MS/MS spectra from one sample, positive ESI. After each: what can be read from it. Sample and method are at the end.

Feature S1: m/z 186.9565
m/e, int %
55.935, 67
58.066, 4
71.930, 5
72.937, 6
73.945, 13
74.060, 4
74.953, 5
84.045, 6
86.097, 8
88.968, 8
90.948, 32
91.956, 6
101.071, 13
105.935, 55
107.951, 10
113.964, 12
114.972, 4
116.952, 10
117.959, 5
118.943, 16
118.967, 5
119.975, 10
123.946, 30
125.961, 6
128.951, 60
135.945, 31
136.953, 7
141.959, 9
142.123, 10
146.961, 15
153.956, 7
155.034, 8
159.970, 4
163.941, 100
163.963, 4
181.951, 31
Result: Reads as inorganic or metal-containing ion. Confidence 0.80. RT 206 s.

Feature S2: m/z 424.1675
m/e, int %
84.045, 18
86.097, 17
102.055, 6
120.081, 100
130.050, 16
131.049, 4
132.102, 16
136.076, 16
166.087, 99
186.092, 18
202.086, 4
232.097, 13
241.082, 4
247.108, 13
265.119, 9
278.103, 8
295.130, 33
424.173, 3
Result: Fragments with one fitting formula: 166.087 C9H12NO2+, 136.076 C8H10NO+, 132.102 C6H14NO2+, 130.050 C5H8NO3+, 120.081 C8H10N+, 102.055 C4H8NO2+, 86.097 C5H12N+, 84.045 C4H6NO+. RT 207 s.

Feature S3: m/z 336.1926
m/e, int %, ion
72.081, 57, C4H10N+
86.097, 3, 
120.081, 23, C8H10N+
143.118, 100, C7H15N2O+
166.087, 22, C9H12NO2+
171.113, 31, C8H15N2O2+
Result: [M+H]+ of C17H25N3O4; a weak lead is Ala-Val-Phe, CC(N)C(=O)NC(C(=O)NC(Cc1ccccc1)C(=O)O)C(C)C or something close to it. Likely class: Polypeptides. Confidence 0.53. RT 209 s.
Candidates for C17H25N3O4 [M+H]+, with the chance of each: Ala-Val-Phe, CC(N)C(=O)NC(C(=O)NC(Cc1ccccc1)C(=O)O)C(C)C, p=0.25; Val-Ala-Phe, CC(NC(=O)C(N)C(C)C)C(=O)NC(Cc1ccccc1)C(=O)O, p=0.07; none of these, p=0.68

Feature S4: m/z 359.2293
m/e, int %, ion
86.097, 100, C5H12N+
132.102, 9, C6H14NO2+
141.102, 7, C7H13N2O+
143.118, 25, C7H15N2O+
155.118, 17, C8H15N2O+
171.113, 9, C8H15N2O2+
183.113, 14, C9H15N2O2+
189.123, 25, C8H17N2O3+
200.139, 77, C9H18N3O2+
228.135, 20, C10H18N3O3+
246.146, 4, 
325.179, 4, 
Result: [M+H]+ of C16H30N4O5; a weak lead is Asn-Leu-Ile, CCC(C)C(NC(=O)C(CC(C)C)NC(=O)C(N)CC(N)=O)C(=O)O or something close to it. Likely class: Polypeptides. Confidence 0.51. RT 209 s.
Candidates for C16H30N4O5 [M+H]+, with the chance of each: Asn-Ile-Ile, CCC(C)C(NC(=O)C(NC(=O)C(N)CC(N)=O)C(C)CC)C(=O)O, p=0.10; Asn-Ile-Leu, CCC(C)C(NC(=O)C(N)CC(N)=O)C(=O)NC(CC(C)C)C(=O)O, p=0.04; Asn-Leu-Ile, CCC(C)C(NC(=O)C(CC(C)C)NC(=O)C(N)CC(N)=O)C(=O)O, p=0.04; none of these, p=0.82

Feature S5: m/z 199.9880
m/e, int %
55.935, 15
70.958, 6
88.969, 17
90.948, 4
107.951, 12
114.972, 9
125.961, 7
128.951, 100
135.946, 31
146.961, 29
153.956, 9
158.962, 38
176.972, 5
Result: Reads as inorganic or metal-containing ion. Confidence 0.80. RT 210 s.

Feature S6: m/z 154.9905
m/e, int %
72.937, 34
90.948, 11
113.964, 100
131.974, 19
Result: Reads as inorganic or metal-containing ion. Confidence 0.80. RT 210 s.

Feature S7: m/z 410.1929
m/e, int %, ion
86.097, 28, C5H12N+
136.076, 15, C8H10NO+
138.092, 3, 
141.103, 5, C7H13N2O+
156.102, 6, C8H14NO2+
165.055, 12, C9H9O3+
182.081, 19, C9H12NO3+
183.113, 9, C9H15N2O2+
201.124, 100, C9H17N2O3+
229.119, 18, C10H17N2O4+
Result: [M+H]+ of C19H27N3O7; a weak lead is Asp-Ile-Tyr, CCC(C)C(NC(=O)C(N)CC(=O)O)C(=O)NC(Cc1ccc(O)cc1)C(=O)O or something close to it. Likely class: Polypeptides. Confidence 0.52. RT 211 s.
Candidates for C19H27N3O7 [M+H]+, with the chance of each: Asp-Ile-Tyr, CCC(C)C(NC(=O)C(N)CC(=O)O)C(=O)NC(Cc1ccc(O)cc1)C(=O)O, p=0.32; Asp-Leu-Tyr, CC(C)CC(NC(=O)C(N)CC(=O)O)C(=O)NC(Cc1ccc(O)cc1)C(=O)O, p=0.08; none of these, p=0.60

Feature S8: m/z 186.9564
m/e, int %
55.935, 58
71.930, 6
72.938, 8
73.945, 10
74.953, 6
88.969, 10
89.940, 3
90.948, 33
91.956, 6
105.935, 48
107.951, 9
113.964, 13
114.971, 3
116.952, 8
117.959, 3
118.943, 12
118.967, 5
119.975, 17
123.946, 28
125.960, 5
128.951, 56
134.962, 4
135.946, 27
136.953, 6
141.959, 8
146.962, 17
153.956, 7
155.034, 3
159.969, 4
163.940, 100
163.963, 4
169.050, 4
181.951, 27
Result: Reads as inorganic or metal-containing ion. Confidence 0.80. RT 211 s.

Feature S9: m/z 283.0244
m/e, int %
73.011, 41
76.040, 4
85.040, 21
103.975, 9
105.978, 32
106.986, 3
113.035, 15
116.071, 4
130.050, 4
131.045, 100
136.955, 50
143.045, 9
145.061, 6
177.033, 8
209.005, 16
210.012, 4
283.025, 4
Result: Fragments with one fitting formula: 145.061 C5H9N2O3+, 143.045 C5H7N2O3+, 113.035 C4H5N2O2+, 85.040 C3H5N2O+. RT 211 s.

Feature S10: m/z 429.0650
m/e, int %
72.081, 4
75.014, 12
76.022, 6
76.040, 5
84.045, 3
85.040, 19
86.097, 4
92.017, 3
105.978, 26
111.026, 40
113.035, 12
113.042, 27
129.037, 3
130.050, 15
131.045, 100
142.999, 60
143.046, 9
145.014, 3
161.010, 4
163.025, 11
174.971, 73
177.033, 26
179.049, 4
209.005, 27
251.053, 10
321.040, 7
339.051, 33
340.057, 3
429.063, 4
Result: Fragments with one fitting formula: 143.046 C5H7N2O3+, 130.050 C5H8NO3+, 113.035 C4H5N2O2+, 85.040 C3H5N2O+. RT 211 s.

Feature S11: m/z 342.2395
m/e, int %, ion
70.066, 13, C4H8N+
86.097, 83, C5H12N+
116.071, 100, C5H10NO2+
199.181, 50, C11H23N2O+
227.176, 20, C12H23N2O2+
Result: [M+H]+ of C17H31N3O4; a weak lead is Ile-Ile-Pro, CCC(C)C(N)C(=O)NC(C(=O)N1CCCC1C(=O)O)C(C)CC or something close to it. Likely class: Carboxylic acids and derivatives. Confidence 0.53. RT 212 s.
Candidates for C17H31N3O4 [M+H]+, with the chance of each: Ile-Ile-Pro, CCC(C)C(N)C(=O)NC(C(=O)N1CCCC1C(=O)O)C(C)CC, p=0.25; Ile-Leu-Pro, CCC(C)C(N)C(=O)NC(CC(C)C)C(=O)N1CCCC1C(=O)O, p=0.08; Leu-Ile-Pro, CCC(C)C(NC(=O)C(N)CC(C)C)C(=O)N1CCCC1C(=O)O, p=0.05; Leu-Leu-Pro, CC(C)CC(N)C(=O)NC(CC(C)C)C(=O)N1CCCC1C(=O)O, p=0.05; none of these, p=0.57

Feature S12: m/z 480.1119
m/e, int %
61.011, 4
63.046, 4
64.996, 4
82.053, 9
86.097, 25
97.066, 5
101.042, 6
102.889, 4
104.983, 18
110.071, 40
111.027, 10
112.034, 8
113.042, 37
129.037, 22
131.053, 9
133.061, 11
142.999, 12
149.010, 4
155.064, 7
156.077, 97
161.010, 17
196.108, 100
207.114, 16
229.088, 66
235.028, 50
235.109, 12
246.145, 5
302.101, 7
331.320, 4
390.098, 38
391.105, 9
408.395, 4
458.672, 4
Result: Tentative formulas, best first: C17H26N3O9S2+, score 0.11. Fragments with one fitting formula: 156.077 C6H10N3O2+, 110.071 C5H8N3+, 86.097 C5H12N+. RT 213 s.

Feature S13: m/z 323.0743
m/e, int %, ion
73.011, 100, C3H5S+
74.006, 6, C2H4NS+
74.024, 14, C2H4NO2+
84.045, 38, C4H6NO+
104.983, 37, 
107.994, 5, 
113.042, 17, C6H9S+
120.012, 9, C3H6NO2S+
130.050, 32, C5H8NO3+ from *C(=O)CCC(N)C(=O)O
148.025, 6, 
151.984, 71, C3H6NO2S2+
177.004, 3, 
186.023, 5, C7H8NO3S+
194.030, 35, C6H12NO2S2+ from *NC(CSSCC=C)C(=O)O
211.021, 5, C5H11N2O3S2+
232.027, 5, C8H10NO5S+ (C3H9NS lost)
249.055, 9, C8H13N2O5S+ from *SCC(NC(=O)CCC(N)C(=O)O)C(=O)O
260.042, 4, C10H14NO3S2+ (CH5NO2 lost)
282.035, 3, 
306.047, 5, C11H16NO5S2+ (NH3 lost)
323.074, 11, C11H19N2O5S2+ (precursor)
Result: [M+H]+ of C11H18N2O5S2, probably gamma-glutamyl-S-allylmercaptocysteine, C=CCSSCC(NC(=O)CCC(N)C(=O)O)C(=O)O. Likely class: Carboxylic acids and derivatives. Confidence 0.73. RT 214 s.
Candidates for C11H18N2O5S2 [M+H]+, with the chance of each: gamma-glutamyl-S-allylmercaptocysteine, C=CCSSCC(NC(=O)CCC(N)C(=O)O)C(=O)O, p=0.73; none of these, p=0.27

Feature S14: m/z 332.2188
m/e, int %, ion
60.045, 5, C2H6NO+
86.097, 26, C5H12N+
87.055, 6, C3H7N2O+
128.107, 7, C7H14NO+
132.102, 3, 
173.129, 100, C8H17N2O2+
201.124, 20, C9H17N2O3+
Result: [M+H]+ of C15H29N3O5; a weak lead is Ser-Ile-Leu, CCC(C)C(NC(=O)C(N)CO)C(=O)NC(CC(C)C)C(=O)O or something close to it. Likely class: Carboxylic acids and derivatives. Confidence 0.51. RT 214 s.
Candidates for C15H29N3O5 [M+H]+, with the chance of each: Ser-Ile-Ile, CCC(C)C(NC(=O)C(NC(=O)C(N)CO)C(C)CC)C(=O)O, p=0.16; Ser-Ile-Leu, CCC(C)C(NC(=O)C(N)CO)C(=O)NC(CC(C)C)C(=O)O, p=0.10; Ser-Leu-Leu, CC(C)CC(NC(=O)C(CC(C)C)NC(=O)C(N)CO)C(=O)O, p=0.04; Ser-Leu-Ile, CCC(C)C(NC(=O)C(CC(C)C)NC(=O)C(N)CO)C(=O)O, p=0.04; none of these, p=0.66

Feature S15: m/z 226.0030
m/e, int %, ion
58.066, 4, 
61.011, 5, C2H5S+
73.011, 39, C3H5S+
74.024, 100, C2H4NO2+
103.975, 11, 
104.983, 14, C3H5S2+
105.978, 5, C2H4NS2+
120.012, 4, 
136.955, 38, C3H5S3+ (C3H7NO2 lost)
151.984, 97, C3H6NO2S2+ (C3H6S lost)
184.971, 3, 
226.002, 4, C6H12NO2S3+ (precursor)
Result: [M+H]+ of C6H11NO2S3, probably 2-amino-3-(prop-2-enyltrisulfanyl)propanoic acid, C=CCSSSCC(N)C(=O)O. Likely class: Carboxylic acids and derivatives. Confidence 0.78. RT 214 s.
Candidates for C6H11NO2S3 [M+H]+, with the chance of each: 2-amino-3-(prop-2-enyltrisulfanyl)propanoic acid, C=CCSSSCC(N)C(=O)O, p=0.78; none of these, p=0.22

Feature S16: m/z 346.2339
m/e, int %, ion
74.060, 7, C3H8NO+
86.097, 20, C5H12N+
101.071, 13, C4H9N2O+
142.123, 4, C8H16NO+
143.118, 5, C7H15N2O+
187.144, 100, C9H19N2O2+
215.139, 26, C10H19N2O3+
245.186, 3, 
Result: [M+H]+ of C16H31N3O5; a weak lead is Thr-Leu-Ile, CCC(C)C(NC(=O)C(CC(C)C)NC(=O)C(N)C(C)O)C(=O)O or something close to it. Likely class: Polypeptides. Confidence 0.52. RT 214 s.
Candidates for C16H31N3O5 [M+H]+, with the chance of each: Thr-Ile-Ile, CCC(C)C(NC(=O)C(NC(=O)C(N)C(C)O)C(C)CC)C(=O)O, p=0.13; Thr-Ile-Leu, CCC(C)C(NC(=O)C(N)C(C)O)C(=O)NC(CC(C)C)C(=O)O, p=0.07; Thr-Leu-Ile, CCC(C)C(NC(=O)C(CC(C)C)NC(=O)C(N)C(C)O)C(=O)O, p=0.05; none of these, p=0.75

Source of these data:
Instrument: Q Exactive
Run details: method: reverse phase C18, positive ESI, Q Exactive; extract: methanol-water 1:1; material: Onions
Title: Burger ingredients common human diet
